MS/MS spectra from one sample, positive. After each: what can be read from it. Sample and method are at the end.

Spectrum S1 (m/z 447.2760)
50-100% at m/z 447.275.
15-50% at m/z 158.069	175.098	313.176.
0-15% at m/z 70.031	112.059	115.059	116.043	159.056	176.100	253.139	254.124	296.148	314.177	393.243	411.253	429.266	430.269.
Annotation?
Precursor loses H2O to 429.266, 2 H2O to 411.253. Formula: undetermined. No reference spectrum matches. Observed at 2.2 min.

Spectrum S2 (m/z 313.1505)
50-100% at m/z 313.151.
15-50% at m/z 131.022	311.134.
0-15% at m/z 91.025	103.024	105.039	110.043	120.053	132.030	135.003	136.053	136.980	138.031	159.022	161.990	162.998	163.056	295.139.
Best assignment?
Precursor loses H2O to 295.139. Formula: undetermined. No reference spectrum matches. Observed at 2.3 min.

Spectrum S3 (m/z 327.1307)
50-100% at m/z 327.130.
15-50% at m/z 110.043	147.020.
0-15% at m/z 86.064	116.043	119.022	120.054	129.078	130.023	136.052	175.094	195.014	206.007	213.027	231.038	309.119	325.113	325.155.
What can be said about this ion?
Precursor loses H2O to 309.119. Formula: undetermined. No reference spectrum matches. Observed at 2.3 min.

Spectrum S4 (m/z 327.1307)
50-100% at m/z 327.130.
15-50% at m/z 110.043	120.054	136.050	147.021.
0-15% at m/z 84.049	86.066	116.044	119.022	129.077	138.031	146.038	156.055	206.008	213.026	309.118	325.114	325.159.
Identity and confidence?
Formula: undetermined. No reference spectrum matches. Observed at 2.3 min.

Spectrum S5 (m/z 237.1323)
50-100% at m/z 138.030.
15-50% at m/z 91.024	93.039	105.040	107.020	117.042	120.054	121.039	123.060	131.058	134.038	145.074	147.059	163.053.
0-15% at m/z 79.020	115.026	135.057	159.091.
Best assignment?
Formula: undetermined. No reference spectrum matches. Observed at 2.3 min.

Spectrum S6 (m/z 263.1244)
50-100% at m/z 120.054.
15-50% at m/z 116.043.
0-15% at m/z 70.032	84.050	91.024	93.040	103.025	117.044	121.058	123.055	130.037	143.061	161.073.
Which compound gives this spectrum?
Candidate ion formulas, none certain: C10H19N2O6+, score 0.09. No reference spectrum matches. Observed at 2.3 min.

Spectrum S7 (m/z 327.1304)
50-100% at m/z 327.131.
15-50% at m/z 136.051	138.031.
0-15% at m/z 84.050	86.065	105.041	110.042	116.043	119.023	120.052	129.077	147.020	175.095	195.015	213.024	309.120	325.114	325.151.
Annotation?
Precursor loses H2O to 309.120. Candidate ion formulas, none certain: C13H19N4O6+, score 0.15. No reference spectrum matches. Observed at 2.3 min.

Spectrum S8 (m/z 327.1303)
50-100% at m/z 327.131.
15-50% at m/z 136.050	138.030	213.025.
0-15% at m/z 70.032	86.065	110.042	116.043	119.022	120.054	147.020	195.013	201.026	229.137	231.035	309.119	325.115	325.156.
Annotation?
Precursor loses H2O to 309.119. By mass alone: 138.030 C5H4N3O2+. Formula: undetermined. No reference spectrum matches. Observed at 2.4 min.

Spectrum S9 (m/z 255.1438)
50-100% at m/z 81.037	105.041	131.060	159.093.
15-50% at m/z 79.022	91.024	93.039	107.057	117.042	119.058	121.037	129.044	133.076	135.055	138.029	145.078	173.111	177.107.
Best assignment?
By mass alone: 138.029 C5H4N3O2+, 133.076 C8H9N2+. Formula: undetermined. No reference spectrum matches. Observed at 2.4 min.

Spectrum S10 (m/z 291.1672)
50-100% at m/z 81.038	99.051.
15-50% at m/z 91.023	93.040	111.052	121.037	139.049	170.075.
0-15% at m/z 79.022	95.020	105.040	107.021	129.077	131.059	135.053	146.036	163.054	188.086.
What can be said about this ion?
Formula: undetermined. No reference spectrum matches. Observed at 2.4 min.

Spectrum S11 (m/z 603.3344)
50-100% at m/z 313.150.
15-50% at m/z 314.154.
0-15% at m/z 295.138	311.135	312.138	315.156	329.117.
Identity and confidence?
Candidate ion formulas, none certain: C25H51N2O14+, score 0.15. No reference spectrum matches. Observed at 2.4 min.

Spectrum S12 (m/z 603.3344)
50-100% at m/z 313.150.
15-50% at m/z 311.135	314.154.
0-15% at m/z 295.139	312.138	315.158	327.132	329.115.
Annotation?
Candidate ion formulas, none certain: C25H51N2O14+, score 0.14. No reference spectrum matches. Observed at 2.4 min.

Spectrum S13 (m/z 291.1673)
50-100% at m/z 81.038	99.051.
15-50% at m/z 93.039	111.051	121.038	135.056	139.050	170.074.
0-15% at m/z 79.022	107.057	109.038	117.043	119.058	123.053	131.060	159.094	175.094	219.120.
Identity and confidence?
By mass alone: 139.050 C6H7N2O2+. Formula: undetermined. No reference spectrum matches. Observed at 2.4 min.

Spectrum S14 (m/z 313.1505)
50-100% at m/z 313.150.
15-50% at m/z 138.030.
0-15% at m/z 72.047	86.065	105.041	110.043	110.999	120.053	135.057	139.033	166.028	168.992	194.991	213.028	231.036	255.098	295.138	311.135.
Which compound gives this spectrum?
Precursor loses H2O to 295.138. Candidate ion formulas, none certain: C13H21N4O5+, score 0.10. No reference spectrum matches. Observed at 2.5 min.

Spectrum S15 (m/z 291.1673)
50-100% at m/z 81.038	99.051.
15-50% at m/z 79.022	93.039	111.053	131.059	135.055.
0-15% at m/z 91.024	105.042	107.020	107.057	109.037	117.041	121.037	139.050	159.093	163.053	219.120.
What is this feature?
By mass alone: 139.050 C6H7N2O2+. Formula: undetermined. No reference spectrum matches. Observed at 2.5 min.

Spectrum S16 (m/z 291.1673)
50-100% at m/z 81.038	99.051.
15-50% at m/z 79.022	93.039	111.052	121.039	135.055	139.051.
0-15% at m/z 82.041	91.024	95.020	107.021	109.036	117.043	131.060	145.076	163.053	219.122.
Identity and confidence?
Formula: undetermined. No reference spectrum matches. Observed at 2.5 min.

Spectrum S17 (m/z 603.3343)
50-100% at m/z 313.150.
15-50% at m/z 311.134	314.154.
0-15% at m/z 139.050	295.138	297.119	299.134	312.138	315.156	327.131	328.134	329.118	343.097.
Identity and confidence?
Candidate ion formulas, none certain: C25H51N2O14+, score 0.15. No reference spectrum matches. Observed at 2.5 min.

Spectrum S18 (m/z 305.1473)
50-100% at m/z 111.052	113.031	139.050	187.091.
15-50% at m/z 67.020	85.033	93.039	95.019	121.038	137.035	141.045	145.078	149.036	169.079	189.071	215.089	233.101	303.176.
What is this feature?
By mass alone: 139.050 C6H7N2O2+. Formula: undetermined. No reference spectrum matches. Observed at 2.5 min.

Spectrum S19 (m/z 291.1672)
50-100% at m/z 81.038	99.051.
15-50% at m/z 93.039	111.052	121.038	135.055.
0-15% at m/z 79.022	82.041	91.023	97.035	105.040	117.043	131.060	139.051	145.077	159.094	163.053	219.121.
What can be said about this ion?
Formula: undetermined. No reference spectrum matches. Observed at 2.5 min.

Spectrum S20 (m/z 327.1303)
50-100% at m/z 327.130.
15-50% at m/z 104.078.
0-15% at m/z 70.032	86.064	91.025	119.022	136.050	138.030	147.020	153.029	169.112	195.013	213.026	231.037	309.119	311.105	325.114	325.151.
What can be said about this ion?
Precursor loses H2O to 309.119. By mass alone: 153.029 C6H5N2O3+, 138.030 C5H4N3O2+. Formula: undetermined. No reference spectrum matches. Observed at 2.6 min.

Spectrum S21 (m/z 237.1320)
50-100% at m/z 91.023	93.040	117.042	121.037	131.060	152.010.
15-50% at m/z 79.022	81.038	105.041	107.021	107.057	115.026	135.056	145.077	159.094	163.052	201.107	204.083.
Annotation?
Formula: undetermined. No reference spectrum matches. Observed at 2.6 min.

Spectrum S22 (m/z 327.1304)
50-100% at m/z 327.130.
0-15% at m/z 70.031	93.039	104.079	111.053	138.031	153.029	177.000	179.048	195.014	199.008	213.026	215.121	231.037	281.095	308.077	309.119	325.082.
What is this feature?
Precursor loses H2O to 309.119. By mass alone: 153.029 C6H5N2O3+. Candidate ion formulas, none certain: C13H19N4O6+, score 0.21. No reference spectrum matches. Observed at 2.6 min.

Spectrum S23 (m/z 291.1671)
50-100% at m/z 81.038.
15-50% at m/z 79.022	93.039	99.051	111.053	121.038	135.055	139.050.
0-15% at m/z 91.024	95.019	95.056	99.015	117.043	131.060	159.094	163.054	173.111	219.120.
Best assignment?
By mass alone: 139.050 C6H7N2O2+. Formula: undetermined. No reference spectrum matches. Observed at 2.6 min.

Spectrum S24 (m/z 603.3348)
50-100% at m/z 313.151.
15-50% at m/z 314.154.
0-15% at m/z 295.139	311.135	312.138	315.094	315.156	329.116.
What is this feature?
Candidate ion formulas, none certain: C25H51N2O14+, score 0.13. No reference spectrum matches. Observed at 2.6 min.

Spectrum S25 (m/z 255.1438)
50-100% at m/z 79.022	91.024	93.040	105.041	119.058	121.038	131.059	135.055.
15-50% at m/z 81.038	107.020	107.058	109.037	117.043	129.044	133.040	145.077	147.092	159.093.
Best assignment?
By mass alone: 147.092 C9H11N2+. Formula: undetermined. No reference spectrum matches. Observed at 2.6 min.

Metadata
Source: Atheniella adonia
Instrument: impact HD
Study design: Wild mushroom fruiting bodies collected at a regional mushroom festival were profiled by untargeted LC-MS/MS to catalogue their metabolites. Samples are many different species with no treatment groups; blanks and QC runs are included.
Material: mushroom fruiting body tissue
Extract: methanol
Setting: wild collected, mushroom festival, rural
Project: Mount Pisgah Mushrooms 2019 Samples
MassIVE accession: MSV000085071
